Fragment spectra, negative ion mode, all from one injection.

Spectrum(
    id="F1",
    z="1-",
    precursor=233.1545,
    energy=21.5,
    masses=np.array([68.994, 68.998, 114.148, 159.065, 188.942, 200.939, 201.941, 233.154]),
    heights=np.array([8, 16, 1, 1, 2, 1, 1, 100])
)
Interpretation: Reads as inorganic or metal-containing ion. A better scan would help confirm this. RT = 20.9 min

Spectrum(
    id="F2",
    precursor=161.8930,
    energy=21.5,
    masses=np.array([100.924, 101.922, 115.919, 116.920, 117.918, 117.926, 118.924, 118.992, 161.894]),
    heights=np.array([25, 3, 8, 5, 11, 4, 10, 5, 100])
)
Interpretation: Reads as inorganic or metal-containing ion. The spectrum may be mixed. RT = 20.9 min

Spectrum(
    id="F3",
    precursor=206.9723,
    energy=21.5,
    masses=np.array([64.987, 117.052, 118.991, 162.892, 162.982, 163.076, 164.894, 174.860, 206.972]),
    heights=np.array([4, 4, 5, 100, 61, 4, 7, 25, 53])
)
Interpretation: Reads as inorganic or metal-containing ion. The spectrum may be mixed. RT = 20.9 min

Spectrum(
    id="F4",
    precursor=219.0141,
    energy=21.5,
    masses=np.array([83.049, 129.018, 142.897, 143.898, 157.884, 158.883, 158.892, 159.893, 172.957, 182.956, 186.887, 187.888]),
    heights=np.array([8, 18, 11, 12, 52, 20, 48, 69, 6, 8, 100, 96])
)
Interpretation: Reads as inorganic or metal-containing ion. The spectrum may be mixed. RT = 20.9 min

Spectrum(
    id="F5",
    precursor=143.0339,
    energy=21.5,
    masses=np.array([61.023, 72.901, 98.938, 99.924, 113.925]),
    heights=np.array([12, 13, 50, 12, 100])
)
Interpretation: Reads as inorganic or metal-containing ion. The spectrum may be mixed. RT = 21.0 min

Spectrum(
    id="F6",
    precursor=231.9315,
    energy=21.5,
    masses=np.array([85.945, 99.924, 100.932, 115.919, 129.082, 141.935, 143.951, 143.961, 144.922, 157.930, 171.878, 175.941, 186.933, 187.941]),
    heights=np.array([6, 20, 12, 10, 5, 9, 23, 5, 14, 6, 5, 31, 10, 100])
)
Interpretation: Reads as inorganic or metal-containing ion. RT = 21.0 min

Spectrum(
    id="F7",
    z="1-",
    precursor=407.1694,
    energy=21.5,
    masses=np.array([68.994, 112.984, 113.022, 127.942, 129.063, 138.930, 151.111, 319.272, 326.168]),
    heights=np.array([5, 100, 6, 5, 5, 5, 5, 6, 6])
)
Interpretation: Composition C19H26F3O6-; not identified further. Another ion of the same compound would help confirm this. RT = 21.0 min

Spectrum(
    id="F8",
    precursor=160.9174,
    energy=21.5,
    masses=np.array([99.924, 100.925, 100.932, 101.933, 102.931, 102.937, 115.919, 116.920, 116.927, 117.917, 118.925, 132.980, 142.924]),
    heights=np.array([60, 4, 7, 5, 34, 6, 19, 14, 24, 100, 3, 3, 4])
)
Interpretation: Reads as inorganic or metal-containing ion. The spectrum may be mixed. RT = 20.9 min

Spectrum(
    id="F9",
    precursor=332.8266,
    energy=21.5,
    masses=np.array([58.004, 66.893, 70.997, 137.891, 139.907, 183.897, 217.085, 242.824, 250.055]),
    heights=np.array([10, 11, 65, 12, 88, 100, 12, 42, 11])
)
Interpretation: Reads as inorganic or metal-containing ion. RT = 20.9 min

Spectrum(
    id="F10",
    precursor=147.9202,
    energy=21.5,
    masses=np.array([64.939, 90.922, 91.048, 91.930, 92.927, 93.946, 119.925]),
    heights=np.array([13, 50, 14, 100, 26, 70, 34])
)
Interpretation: Reads as inorganic or metal-containing ion. RT = 20.9 min

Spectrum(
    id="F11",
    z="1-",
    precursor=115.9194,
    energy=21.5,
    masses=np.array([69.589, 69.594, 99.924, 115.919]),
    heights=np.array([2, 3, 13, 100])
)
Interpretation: Reads as inorganic or metal-containing ion. A better scan would help confirm this. RT = 20.9 min

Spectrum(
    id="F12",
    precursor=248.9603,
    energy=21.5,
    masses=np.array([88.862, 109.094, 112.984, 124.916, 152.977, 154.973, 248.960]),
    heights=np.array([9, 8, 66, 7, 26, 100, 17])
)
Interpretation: Reads as inorganic or metal-containing ion. RT = 21.0 min

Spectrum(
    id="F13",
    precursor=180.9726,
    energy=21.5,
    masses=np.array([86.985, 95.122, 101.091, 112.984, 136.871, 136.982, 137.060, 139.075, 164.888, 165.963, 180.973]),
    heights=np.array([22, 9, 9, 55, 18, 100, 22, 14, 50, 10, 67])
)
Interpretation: Reads as inorganic or metal-containing ion. RT = 20.9 min

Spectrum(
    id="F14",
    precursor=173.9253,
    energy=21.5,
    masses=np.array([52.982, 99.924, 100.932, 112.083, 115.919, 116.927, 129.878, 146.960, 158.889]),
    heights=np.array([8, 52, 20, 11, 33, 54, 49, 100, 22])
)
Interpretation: Reads as inorganic or metal-containing ion. RT = 21.0 min

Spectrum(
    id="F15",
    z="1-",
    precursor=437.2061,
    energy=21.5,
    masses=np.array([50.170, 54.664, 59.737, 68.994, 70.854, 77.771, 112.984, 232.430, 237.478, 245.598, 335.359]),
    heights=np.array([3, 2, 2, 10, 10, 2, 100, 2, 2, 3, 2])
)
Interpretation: Ion formula probably C23H30N2NaO5-. Another ion of the same compound would help confirm this. RT = 20.9 min

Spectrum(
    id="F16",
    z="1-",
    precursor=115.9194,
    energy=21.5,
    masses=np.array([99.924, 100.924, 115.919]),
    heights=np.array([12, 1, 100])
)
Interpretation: Reads as inorganic or metal-containing ion. A better scan would help confirm this. RT = 21.0 min

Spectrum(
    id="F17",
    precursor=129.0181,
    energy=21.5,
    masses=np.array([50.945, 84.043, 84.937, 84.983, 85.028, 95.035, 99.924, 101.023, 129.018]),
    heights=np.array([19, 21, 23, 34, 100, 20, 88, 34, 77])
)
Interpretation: Reads as inorganic or metal-containing ion. The spectrum may be mixed. RT = 20.9 min

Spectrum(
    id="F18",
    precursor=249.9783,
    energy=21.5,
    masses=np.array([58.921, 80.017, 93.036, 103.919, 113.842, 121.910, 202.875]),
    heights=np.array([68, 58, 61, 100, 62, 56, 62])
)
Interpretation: Reads as inorganic or metal-containing ion. The spectrum may be mixed. RT = 21.0 min

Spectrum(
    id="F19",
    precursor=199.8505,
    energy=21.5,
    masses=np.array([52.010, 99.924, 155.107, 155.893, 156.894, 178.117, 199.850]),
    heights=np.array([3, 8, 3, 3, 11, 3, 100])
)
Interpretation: Reads as inorganic or metal-containing ion. RT = 20.9 min

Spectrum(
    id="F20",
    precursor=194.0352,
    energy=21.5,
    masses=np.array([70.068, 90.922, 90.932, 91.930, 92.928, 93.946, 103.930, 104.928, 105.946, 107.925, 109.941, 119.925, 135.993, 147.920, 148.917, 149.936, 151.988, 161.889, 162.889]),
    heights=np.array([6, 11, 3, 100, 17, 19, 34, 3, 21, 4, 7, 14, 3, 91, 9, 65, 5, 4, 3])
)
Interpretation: Reads as inorganic or metal-containing ion. The spectrum may be mixed. RT = 21.0 min

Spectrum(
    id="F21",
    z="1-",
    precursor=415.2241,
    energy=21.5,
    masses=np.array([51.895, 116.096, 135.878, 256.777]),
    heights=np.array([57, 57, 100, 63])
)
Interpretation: Ion formula probably C23H31N2O5-. Much of the strong signal is not assigned to this ion. RT = 20.9 min

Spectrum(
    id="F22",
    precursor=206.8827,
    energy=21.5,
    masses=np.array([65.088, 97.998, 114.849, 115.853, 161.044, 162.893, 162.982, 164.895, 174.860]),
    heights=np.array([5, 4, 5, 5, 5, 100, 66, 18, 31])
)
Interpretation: Reads as inorganic or metal-containing ion. The spectrum may be mixed. RT = 20.9 min

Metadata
Source: Solanum lycopersicum
Instrument: Thermo Q Exactive Plus Orbitrap
Run details: strain: Moneymaker; extract: isopropanol/chloroform/methanol lipid extraction; treatment: hypoxia (48 h waterlogging); method: C30 reversed phase, negative mode; material: roots
Project: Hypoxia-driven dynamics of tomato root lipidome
